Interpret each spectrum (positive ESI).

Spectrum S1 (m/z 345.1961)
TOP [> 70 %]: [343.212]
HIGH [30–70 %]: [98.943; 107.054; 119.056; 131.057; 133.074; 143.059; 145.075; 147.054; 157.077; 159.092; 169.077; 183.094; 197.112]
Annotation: No confident match or formula. tR 3.5 min.

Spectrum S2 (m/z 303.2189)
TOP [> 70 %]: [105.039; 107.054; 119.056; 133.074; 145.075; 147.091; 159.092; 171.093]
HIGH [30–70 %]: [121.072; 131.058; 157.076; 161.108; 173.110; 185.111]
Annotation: Small ions: 157.076 C10H9N2+. tR 3.5 min.

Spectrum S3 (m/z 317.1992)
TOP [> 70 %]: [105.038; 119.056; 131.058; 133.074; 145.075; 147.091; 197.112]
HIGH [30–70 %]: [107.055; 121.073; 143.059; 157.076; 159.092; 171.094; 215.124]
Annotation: Small ions: 157.076 C10H9N2+. tR 3.6 min.

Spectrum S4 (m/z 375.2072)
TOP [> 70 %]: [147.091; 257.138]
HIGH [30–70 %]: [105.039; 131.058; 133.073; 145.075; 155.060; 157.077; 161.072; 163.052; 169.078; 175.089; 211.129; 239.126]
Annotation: Small ions: 157.077 C10H9N2+. tR 3.6 min.

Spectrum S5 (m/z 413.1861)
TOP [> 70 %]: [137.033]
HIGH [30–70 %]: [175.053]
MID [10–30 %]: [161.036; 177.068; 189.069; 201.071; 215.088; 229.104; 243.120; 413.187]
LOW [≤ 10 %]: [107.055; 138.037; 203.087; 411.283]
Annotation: Best ion formula, uncertain: C26H25N2O3+. A better scan would help confirm this. tR 3.6 min.

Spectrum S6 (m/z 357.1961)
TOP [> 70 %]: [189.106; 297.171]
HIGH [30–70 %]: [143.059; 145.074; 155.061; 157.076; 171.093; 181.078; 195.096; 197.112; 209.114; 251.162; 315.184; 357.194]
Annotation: Mass differences fit C2H2O to 315.184. Small ions: 157.076 C10H9N2+. tR 3.6 min.

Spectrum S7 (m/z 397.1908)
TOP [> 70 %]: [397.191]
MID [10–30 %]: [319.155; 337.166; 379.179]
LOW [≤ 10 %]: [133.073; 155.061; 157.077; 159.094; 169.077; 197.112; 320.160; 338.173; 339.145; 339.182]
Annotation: Mass differences fit H2O to 379.179. Small ions: 157.077 C10H9N2+, 155.061 C10H7N2+. tR 3.7 min.

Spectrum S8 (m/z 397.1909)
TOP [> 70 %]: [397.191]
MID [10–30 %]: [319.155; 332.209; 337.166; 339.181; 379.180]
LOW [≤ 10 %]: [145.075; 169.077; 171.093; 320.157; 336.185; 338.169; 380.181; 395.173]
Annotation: Mass differences fit H2O to 379.180. tR 3.7 min.

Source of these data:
Organism or sample type: Sarcophyton glaucum
Acquired on: maXis
Extract: dichloromethane-methanol (1:1)
Genotype: clade F
Material: soft coral tissue, dried
Method: C18 reverse phase, ESI positive, maXis
Latitude and longitude as deposited: 7.27 N, 134.53 E
Dataset: Sarcophyton coral samples from Palau
